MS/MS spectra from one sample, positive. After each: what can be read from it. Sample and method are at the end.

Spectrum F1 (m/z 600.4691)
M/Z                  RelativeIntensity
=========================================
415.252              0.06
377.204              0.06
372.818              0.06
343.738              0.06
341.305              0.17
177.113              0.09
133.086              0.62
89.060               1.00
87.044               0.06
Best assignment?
Likely Polidocanol, CCCCCCCCCCCCOCCOCCOCCOCCOCCOCCOCCOCCOCCO or a close isomer (C30H62O10, [M+NH4]+). Likely class: Organooxygen compounds. Confidence 0.86. tR 5.6 min.
Peak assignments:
  177.113 C8H17O4+
  133.086 C6H13O3+
  89.060 C4H9O2+
  87.044 C4H7O2+
Structure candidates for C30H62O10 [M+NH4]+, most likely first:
  Polidocanol, CCCCCCCCCCCCOCCOCCOCCOCCOCCOCCOCCOCCOCCO: 0.86
  something else: 0.14

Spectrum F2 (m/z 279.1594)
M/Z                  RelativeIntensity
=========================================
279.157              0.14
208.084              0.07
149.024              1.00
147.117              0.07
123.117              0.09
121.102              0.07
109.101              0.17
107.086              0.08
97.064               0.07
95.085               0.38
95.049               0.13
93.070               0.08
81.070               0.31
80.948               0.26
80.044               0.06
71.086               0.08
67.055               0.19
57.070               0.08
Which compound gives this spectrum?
Tentatively Dibutyl phthalate, CCCCOC(=O)c1ccccc1C(=O)OCCCC or a related isomer (C16H22O4, [M+H]+). Likely class: Benzene and substituted derivatives. Confidence 0.64. tR 5.5 min.
Peak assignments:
  279.157 C16H23O4+ precursor
  149.024 C8H5O3+
  147.117 C11H15+
  123.117 C9H15+
  121.102 C9H13+
  109.101 C8H13+
  107.086 C8H11+
  97.064 C6H9O+
  95.085 C7H11+
  95.049 C6H7O+
  93.070 C7H9+
  81.070 C6H9+
  71.086 C5H11+
  67.055 C5H7+
  57.070 C4H9+
Structure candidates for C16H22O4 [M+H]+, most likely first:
  Dibutyl phthalate, CCCCOC(=O)c1ccccc1C(=O)OCCCC: 0.64
  Diisobutyl phthalate, CC(C)COC(=O)c1ccccc1C(=O)OCC(C)C: 0.06
  something else: 0.30

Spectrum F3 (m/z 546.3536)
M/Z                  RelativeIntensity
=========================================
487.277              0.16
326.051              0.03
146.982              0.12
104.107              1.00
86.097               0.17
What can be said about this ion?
Tentatively the lipid LPC 18:0 (C26H54NO7P, [M+Na]+). Confidence 0.62. tR 5.7 min.
Peak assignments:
  146.982 C2H5NaO4P+
  104.107 C5H14NO+
  86.097 C5H12N+

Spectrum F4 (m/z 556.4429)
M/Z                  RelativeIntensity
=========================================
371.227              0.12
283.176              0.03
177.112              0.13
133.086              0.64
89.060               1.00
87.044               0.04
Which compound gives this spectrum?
Likely Octaethylene glycol monododecyl ether, CCCCCCCCCCCCOCCOCCOCCOCCOCCOCCOCCOCCO or a close isomer (C28H58O9, [M+NH4]+). Likely class: Organooxygen compounds. Confidence 0.74. tR 5.6 min.
Peak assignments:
  371.227 C16H35O9+
  177.112 C8H17O4+
  133.086 C6H13O3+
  89.060 C4H9O2+
  87.044 C4H7O2+
Structure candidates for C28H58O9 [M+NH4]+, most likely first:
  Octaethylene glycol monododecyl ether, CCCCCCCCCCCCOCCOCCOCCOCCOCCOCCOCCOCCO: 0.74
  something else: 0.26

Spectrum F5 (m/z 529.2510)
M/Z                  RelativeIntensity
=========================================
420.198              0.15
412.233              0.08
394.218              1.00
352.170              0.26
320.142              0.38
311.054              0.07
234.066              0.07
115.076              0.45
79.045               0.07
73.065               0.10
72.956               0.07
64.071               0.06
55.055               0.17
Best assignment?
Ion C32H34FN2O4+, likely [M+H]+ of C32H33FN2O4; structure open. Likely class: Pyrroles. This scan alone may not settle the call. Confidence 0.79. tR 5.6 min.
Peak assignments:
  420.198 C26H27FNO3+
  115.076 C6H11O2+
  73.065 C4H9O+
  55.055 C4H7+
Structure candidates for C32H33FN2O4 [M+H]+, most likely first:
  COC(=O)CCCCn1c(-c2ccc(F)cc2)c(-c2ccccc2)c(C(=O)Nc2ccc(O)cc2)c1C(C)C (in silico): 0.08
  COC(=O)CCCCn1c(-c2ccc(F)cc2)c(-c2ccccc2)c(C(=O)Nc2ccccc2O)c1C(C)C (in silico): 0.03
  something else: 0.89

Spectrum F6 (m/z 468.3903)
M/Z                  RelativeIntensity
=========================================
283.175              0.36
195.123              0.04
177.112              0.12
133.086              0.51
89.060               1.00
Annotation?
Ion C24H54NO7+, likely [M+NH4]+ of C24H50O7; structure open. Likely class: Organooxygen compounds. Confidence 0.84. tR 5.7 min.
Peak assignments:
  283.175 C12H27O7+
Structure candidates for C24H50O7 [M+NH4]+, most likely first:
  Hexaethylene glycol monododecyl ether, CCCCCCCCCCCCOCCOCCOCCOCCOCCOCCO: 0.38
  CCCCCCCCCCC(C)OCCOCCOCCOCCOCCOCCO (in silico): 0.05
  something else: 0.57

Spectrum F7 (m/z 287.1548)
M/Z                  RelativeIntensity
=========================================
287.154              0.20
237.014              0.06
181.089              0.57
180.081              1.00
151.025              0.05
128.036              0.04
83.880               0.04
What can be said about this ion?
Ion C20H19N2+, likely [M+H]+ of C20H18N2; structure open. Confidence 0.74. tR 5.5 min.
Peak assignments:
  287.154 C20H19N2+ precursor
  181.089 C13H11N+•
  180.081 C13H10N+

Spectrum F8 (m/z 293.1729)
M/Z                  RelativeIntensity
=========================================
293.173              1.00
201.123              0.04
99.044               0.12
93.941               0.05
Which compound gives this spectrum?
Tentative composition C15H26NaO4+. This scan alone may not settle the call. Confidence 0.77. tR 5.6 min.
Peak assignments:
  293.173 C15H26NaO4+ precursor
  99.044 C5H7O2+

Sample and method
Sample origin: Homo sapiens
Instrument: Q Exactive
Material: plasma
Clinical group: osteoarthritis
Study: 05122022 Osteoarthritis plasma
Tags: plasma, arthritis
